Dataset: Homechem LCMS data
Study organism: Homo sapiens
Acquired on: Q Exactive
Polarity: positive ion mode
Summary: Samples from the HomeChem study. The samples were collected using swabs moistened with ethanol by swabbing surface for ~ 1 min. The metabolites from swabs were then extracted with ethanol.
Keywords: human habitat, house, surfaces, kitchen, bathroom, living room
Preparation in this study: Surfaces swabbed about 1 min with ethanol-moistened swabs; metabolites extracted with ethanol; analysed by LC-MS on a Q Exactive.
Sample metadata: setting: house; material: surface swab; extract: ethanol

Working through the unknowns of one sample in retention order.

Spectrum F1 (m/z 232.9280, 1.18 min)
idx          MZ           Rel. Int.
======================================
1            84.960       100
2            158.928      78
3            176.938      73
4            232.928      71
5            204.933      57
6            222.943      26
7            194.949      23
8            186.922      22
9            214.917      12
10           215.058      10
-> Reads as inorganic or metal-containing ion.

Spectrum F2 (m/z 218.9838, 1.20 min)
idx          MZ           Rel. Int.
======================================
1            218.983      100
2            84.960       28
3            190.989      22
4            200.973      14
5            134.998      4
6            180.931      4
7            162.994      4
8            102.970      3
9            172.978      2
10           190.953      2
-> Reads as calcium adduct ion (CaC8H5NO4+).

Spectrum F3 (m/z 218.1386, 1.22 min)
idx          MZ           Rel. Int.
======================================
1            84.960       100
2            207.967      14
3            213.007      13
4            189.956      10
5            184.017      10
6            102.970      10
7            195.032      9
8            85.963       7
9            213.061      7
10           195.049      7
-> Ion formula probably C10H20NO4+. Much of the strong signal is not assigned to this ion.

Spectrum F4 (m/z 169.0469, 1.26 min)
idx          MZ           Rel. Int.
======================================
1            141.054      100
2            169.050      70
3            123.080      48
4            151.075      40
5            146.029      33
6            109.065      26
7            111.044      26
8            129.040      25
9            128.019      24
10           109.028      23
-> Unknown.

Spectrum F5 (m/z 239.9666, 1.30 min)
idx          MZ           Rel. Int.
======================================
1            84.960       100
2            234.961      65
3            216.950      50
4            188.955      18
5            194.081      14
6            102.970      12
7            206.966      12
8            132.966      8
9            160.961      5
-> Reads as inorganic or metal-containing ion.

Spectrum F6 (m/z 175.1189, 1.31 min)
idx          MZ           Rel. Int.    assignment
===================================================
1            175.119      100          precursor
2            116.071      66           C5H10NO2+ loss of CH5N3
3            130.097      27           C5H12N3O+ loss of CH3NO
4            158.092      22           C6H12N3O2+ loss of NH3
5            84.960       13
6            100.991      10
7            112.087      8            C5H10N3+ loss of CH5NO2
8            165.007      7
9            119.001      5
10           157.109      5
-> Tentatively Arginine, NC(N)=NCCCC(N)C(=O)O or a related isomer (C6H14N4O2, [M+H]+).
Structure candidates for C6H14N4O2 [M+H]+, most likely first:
Arginine, NC(N)=NCCCC(N)C(=O)O 0.37
2-amino-4-[carbamimidoyl(methyl)amino]butanoic acid, CN(CCC(N)C(=O)O)C(=N)N 0.04
something else 0.59

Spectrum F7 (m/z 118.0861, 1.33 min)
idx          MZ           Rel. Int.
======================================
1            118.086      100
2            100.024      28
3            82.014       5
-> Ion formula probably C5H12NO2+. Possibly formed in the source.

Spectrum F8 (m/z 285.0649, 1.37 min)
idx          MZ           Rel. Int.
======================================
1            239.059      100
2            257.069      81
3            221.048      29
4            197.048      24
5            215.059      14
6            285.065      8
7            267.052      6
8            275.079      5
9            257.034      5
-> Reads as metal adduct ion.

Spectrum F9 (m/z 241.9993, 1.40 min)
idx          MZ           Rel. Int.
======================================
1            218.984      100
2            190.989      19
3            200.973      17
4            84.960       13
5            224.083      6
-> Reads as inorganic or metal-containing ion.

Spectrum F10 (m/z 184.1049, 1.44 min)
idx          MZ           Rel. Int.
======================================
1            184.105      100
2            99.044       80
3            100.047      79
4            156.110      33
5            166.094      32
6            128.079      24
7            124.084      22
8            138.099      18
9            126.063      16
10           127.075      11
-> Ion formula C10H15O3+; adduct and structure open. The selected precursor is its M+1 isotope peak.

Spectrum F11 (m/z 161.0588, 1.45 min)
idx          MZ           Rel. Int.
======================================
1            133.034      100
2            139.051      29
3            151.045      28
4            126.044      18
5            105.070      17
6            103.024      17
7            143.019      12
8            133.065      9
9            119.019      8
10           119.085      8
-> Small ions: 105.070 C8H9+.

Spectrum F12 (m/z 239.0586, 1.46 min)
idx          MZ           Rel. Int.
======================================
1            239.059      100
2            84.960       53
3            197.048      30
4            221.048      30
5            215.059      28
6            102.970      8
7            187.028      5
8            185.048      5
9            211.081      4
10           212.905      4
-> Reads as calcium adduct ion (CaC10H15O4+).

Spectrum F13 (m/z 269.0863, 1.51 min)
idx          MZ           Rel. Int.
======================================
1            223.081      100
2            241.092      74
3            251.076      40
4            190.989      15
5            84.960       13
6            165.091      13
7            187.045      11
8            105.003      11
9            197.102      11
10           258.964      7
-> Precursor loses H2O to 251.076, CO to 241.092, CH2O2 to 223.081.

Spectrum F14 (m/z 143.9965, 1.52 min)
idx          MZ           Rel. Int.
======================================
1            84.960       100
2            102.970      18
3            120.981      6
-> Reads as inorganic or metal-containing ion.

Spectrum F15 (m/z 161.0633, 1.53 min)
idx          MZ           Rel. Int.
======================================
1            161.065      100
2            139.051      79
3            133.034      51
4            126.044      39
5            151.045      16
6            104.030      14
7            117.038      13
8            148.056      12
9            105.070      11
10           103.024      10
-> No confident match or formula.

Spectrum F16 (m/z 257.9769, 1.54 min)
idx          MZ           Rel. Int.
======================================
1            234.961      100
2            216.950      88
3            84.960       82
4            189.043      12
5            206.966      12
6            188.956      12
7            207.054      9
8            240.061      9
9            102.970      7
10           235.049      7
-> Reads as inorganic or metal-containing ion.

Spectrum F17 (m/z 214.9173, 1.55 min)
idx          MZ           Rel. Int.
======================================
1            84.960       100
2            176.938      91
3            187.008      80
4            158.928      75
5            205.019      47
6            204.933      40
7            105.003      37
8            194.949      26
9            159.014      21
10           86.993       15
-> Reads as inorganic or metal-containing ion.

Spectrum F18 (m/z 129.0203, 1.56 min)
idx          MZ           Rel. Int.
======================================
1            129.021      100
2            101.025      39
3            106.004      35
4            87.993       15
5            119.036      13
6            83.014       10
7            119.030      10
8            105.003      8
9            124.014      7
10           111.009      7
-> Precursor loses H2O to 111.009, CO to 101.025, CH2O2 to 83.014.

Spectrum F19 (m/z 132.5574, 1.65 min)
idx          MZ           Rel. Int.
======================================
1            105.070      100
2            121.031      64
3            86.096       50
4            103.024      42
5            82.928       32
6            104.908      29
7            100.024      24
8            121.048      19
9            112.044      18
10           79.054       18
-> Unassigned.

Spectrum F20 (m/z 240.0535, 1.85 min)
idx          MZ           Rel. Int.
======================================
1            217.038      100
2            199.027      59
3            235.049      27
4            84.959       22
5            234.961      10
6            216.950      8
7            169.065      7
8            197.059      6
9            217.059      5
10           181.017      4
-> Reads as metal adduct ion.

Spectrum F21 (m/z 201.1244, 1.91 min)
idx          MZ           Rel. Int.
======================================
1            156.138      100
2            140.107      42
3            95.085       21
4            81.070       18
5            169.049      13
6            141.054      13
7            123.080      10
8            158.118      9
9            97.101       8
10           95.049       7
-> Small ions: 158.118 C8H16NO2+, 141.054 C7H9O3+, 140.107 C8H14NO+, 123.080 C8H11O+, 97.101 C7H13+, 95.085 C7H11+, 95.049 C6H7O+, 81.070 C6H9+.

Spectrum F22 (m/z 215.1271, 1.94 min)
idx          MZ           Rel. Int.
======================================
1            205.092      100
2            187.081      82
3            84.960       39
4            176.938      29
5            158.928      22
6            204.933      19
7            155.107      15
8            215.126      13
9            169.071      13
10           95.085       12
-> Ion formula C11H19O4+; adduct and structure open. A better scan would help confirm this. Much of the strong signal is not assigned to this ion.

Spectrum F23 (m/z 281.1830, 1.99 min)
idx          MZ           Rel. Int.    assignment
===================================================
1            281.183      100          precursor
2            156.138      89           C9H18NO+
3            223.178      89           C11H24N2NaO+ loss of C2H2O2
4            126.052      58           C4H9NNaO2+
5            178.120      43           C9H17NNaO+
6            263.091      26
7            221.081      13
8            81.033       11           C5H5O+
9            87.044       11           C4H7O2+
10           206.057      11
-> C13H26N2NaO3+; most likely C13H26N2O3 as [M+Na]+. No structure assigned. Class: Carboxylic acids and derivatives.
Structure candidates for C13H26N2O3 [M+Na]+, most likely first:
2-[3-(hexanoylamino)propyl-dimethylazaniumyl]acetate, CCCCCC(=O)NCCC[N+](C)(C)CC(=O)[O-] 0.45
something else 0.55

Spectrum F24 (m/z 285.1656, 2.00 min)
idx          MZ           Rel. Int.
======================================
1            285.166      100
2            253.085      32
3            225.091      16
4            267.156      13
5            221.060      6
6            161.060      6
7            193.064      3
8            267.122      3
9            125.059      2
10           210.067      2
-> Precursor loses H2O to 267.156.

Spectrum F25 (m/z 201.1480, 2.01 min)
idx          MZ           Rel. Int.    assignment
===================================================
1            81.070       100          C6H9+
2            156.138      51
3            99.080       23           C6H11O+
4            127.075      20           C7H11O2+ loss of C4H10O
5            141.054      18
6            169.049      18
7            97.065       15           C6H9O+
8            95.085       14           C7H11+
9            140.107      12
10           95.049       12           C6H7O+
-> C11H21O3+; most likely C11H20O3 as [M+H]+. No structure assigned.

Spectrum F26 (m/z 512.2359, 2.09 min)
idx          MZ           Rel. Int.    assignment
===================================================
1            89.060       100          C4H9O2+ (*CCOCCO)
2            133.086      67
3            415.253      56           C18H39O10+ (*OCCOCCOCCOCCOCCOCCOCCOCCOCCO)
4            177.112      19           C8H17O4+ (*CCOCCOCCOCCO)
5            432.279      15
6            87.044       6            C4H7O2+
-> Likely O=S(=O)(O)OCCOCCOCCOCCOCCOCCOCCOCCOCCO (C18H38O13S, [M+NH4]+). Class: Organic sulfuric acids and derivatives.
Structure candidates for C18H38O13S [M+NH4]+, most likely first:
O=S(=O)(O)OCCOCCOCCOCCOCCOCCOCCOCCOCCO 0.72
something else 0.28

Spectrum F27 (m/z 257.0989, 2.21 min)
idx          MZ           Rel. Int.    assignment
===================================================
1            257.099      100          precursor
2            137.059      50           C8H9O2+
3            133.065      32           C9H9O+
4            165.091      17           C10H13O2+ loss of H5NaO4
5            105.070      10           C8H9+
6            183.101      7            C10H15O3+ loss of H3NaO3
7            193.086      6
8            137.096      5            C9H13O+
9            163.075      3            C10H11O2+ loss of H7NaO4
10           99.044       3            C5H7O2+
-> Ion formula probably C10H18NaO6+.
Structure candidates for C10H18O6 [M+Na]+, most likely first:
6-[2-(2-hydroxyethoxy)ethoxy]-6-oxohexanoic acid, O=C(O)CCCCC(=O)OCCOCCO 0.24
something else 0.76

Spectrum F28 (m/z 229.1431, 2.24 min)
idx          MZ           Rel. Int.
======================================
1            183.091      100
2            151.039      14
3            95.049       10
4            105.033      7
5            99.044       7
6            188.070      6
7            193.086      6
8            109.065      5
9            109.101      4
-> C12H21O4+; most likely C12H20O4 as [M+H]+. No structure assigned. Much of the strong signal is not assigned to this ion.

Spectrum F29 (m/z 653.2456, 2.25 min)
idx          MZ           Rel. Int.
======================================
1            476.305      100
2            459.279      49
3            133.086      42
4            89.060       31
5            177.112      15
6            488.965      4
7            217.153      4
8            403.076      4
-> Small ions: 89.060 C4H9O2+. Possible markers: 89.060 (polyethylene glycol unit).

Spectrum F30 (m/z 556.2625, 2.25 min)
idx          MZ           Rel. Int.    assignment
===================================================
1            89.060       100          C4H9O2+
2            133.086      66
3            459.279      38           C20H43O11+ loss of H3NO3S
4            177.112      17           C8H17O4+
5            476.306      10
6            87.044       7            C4H7O2+
-> [M+NH4]+ of C20H42O14S; best candidate, uncertain: O=S(=O)(O)OCCOCCOCCOCCOCCOCCOCCOCCOCCOCCO. Class: Organic sulfuric acids and derivatives.
Structure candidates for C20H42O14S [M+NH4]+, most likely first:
O=S(=O)(O)OCCOCCOCCOCCOCCOCCOCCOCCOCCOCCO 0.65
something else 0.35

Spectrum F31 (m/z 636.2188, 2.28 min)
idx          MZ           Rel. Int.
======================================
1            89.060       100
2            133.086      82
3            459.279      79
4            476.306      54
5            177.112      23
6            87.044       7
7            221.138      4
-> Small ions: 89.060 C4H9O2+, 87.044 C4H7O2+. Possible markers: 89.060 (polyethylene glycol unit).

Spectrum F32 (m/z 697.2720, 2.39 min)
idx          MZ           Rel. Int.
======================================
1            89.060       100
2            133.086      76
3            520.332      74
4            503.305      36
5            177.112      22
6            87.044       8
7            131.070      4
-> Small ions: 89.060 C4H9O2+, 87.044 C4H7O2+. Possible markers: 89.060 (polyethylene glycol unit).

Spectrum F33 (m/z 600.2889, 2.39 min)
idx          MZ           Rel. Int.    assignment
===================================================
1            89.060       100          C4H9O2+
2            133.086      57
3            503.306      35           C22H47O12+ loss of H3NO3S
4            177.112      15           C8H17O4+
5            520.332      13
6            87.044       9            C4H7O2+
-> [M+NH4]+ of C22H46O15S; best candidate, uncertain: O=S(=O)(O)OCCOCCOCCOCCOCCOCCOCCOCCOCCOCCOCCO.
Structure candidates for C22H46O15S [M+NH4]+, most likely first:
O=S(=O)(O)OCCOCCOCCOCCOCCOCCOCCOCCOCCOCCOCCO 0.67
something else 0.33

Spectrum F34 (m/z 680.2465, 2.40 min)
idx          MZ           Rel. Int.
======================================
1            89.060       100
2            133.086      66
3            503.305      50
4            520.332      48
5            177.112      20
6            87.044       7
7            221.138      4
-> Small ions: 89.060 C4H9O2+, 87.044 C4H7O2+. Possible markers: 89.060 (polyethylene glycol unit).
